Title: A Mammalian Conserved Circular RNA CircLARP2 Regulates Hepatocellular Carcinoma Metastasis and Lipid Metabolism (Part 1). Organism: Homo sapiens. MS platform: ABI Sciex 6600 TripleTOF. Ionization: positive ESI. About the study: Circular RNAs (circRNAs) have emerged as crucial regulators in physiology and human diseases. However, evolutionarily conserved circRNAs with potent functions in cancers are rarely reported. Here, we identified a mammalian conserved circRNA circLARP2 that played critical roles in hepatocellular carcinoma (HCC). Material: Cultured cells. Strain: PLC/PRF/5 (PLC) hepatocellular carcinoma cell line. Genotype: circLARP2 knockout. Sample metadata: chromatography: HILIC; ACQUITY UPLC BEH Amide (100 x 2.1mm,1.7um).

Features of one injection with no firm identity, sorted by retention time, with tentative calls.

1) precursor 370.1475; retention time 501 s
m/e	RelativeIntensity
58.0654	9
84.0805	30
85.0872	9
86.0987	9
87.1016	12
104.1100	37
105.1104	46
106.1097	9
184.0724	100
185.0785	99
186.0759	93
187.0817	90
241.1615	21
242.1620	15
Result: Small ions: 84.0805 C5H10N+, 58.0654 C3H8N+. Often a marker: 84.0805 (lysine or pipecolate immonium); isomers are possible. The spectrum may be mixed.

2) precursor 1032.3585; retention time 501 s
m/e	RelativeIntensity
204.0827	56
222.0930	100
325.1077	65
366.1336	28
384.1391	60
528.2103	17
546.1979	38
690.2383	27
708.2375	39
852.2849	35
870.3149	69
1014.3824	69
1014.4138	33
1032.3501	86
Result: Ion C38H66NO31+, likely [M+H]+ of C38H65NO31; structure open. Likely class: Organooxygen compounds. (p = 0.81).
Ranked candidates for C38H65NO31 [M+H]+: CC(=O)NC1C(O)OC(CO)C(OC2OC(COC3OC(COC4OC(CO)C(O)C(O)C4O)C(O)C(OC4OC(CO)C(O)C(O)C4O)C3O)C(O)C(O)C2O)C1OC1OC(CO)C(O)C(O)C1O 5%; CC(=O)NC1C(O)OC(CO)C(OC2OC(COC3OC(CO)C(O)C(OC4OC(CO)C(O)C(O)C4O)C3OC3OC(CO)C(O)C(O)C3O)C(O)C(OC3OC(CO)C(O)C(O)C3O)C2O)C1O 4%; CC(=O)NC1C(O)OC(CO)C(OC2OC(COC3OC(COC4OC(CO)C(O)C(O)C4O)C(O)C(O)C3O)C(O)C(OC3OC(CO)C(O)C(O)C3O)C2O)C1OC1OC(CO)C(O)C(O)C1O 3%; Man5GlcNAc-VI, CC(=O)NC1C(O)OC(CO)C(OC2OC(COC3OC(CO)C(O)C(O)C3O)C(O)C(OC3OC(CO)C(O)C(O)C3OC3OC(CO)C(O)C(O)C3OC3OC(CO)C(O)C(O)C3O)C2O)C1O 3%; something else 85%
Peak formulas, by exact mass: m/z 222.0930 C15H12NO+; m/z 325.1077 C19H17O5+; m/z 366.1336 C21H20NO5+; m/z 384.1391 C28H18NO+; m/z 690.2383 C26H44NO20+; m/z 708.2375 C22H46NO24+; m/z 852.2849 C28H54NO28+; m/z 1032.3501 C38H66NO31+ precursor

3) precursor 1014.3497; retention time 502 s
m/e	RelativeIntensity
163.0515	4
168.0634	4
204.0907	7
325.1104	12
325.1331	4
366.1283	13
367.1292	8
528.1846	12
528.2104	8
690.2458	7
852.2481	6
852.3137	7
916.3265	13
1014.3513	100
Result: Ion formula probably C38H64NO30+. Likely class: Organooxygen compounds. (p = 0.74).
Peak formulas, by exact mass: m/z 325.1104 C12H21O10+; m/z 366.1283 C28H16N+; m/z 367.1292 C25H19O3+; m/z 690.2458 C26H44NO20+; m/z 852.2481 C27H50NO29+; m/z 1014.3513 C38H64NO30+ precursor

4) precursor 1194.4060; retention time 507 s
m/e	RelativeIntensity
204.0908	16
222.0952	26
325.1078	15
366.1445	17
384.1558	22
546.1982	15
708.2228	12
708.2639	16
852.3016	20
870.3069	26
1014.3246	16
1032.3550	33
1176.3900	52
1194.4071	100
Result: Losses from the precursor: H2O to 1176.3900, C6H10O5 to 1032.3550, C12H20O10 to 870.3069.

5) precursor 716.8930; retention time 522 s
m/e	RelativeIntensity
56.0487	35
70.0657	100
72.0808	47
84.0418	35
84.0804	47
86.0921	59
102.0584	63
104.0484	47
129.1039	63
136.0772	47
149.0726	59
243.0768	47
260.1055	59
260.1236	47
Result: Small ions: 84.0804 C5H10N+, 72.0808 C4H10N+, 70.0657 C4H8N+, 56.0487 C3H6N+. Often a marker: 84.0804 (lysine or pipecolate immonium), 70.0657 (proline immonium); isomers are possible. The spectrum may be mixed.

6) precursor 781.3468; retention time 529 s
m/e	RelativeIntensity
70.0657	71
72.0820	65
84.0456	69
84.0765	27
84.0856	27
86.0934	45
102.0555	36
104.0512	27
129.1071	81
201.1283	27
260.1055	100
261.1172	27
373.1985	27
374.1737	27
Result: Small ions: 102.0555 C4H8NO2+, 84.0456 C4H6NO+, 72.0820 C4H10N+, 70.0657 C4H8N+. Often a marker: 84.0456 (glutamate or glutamine fragment), 70.0657 (proline immonium); isomers are possible. The spectrum may be mixed.

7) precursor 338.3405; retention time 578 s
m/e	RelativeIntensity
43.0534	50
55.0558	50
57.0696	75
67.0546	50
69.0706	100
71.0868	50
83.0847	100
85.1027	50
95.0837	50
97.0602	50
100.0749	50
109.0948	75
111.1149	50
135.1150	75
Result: Ion formula C22H44NO+; adduct and structure open. Much of the strong signal is not assigned to this ion.

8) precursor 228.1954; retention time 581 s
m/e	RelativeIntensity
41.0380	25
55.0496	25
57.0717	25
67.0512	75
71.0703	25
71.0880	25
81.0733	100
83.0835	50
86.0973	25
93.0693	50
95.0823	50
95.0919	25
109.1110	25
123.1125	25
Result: Ion formula probably C13H26NO2+. Much of the strong signal is not assigned to this ion.
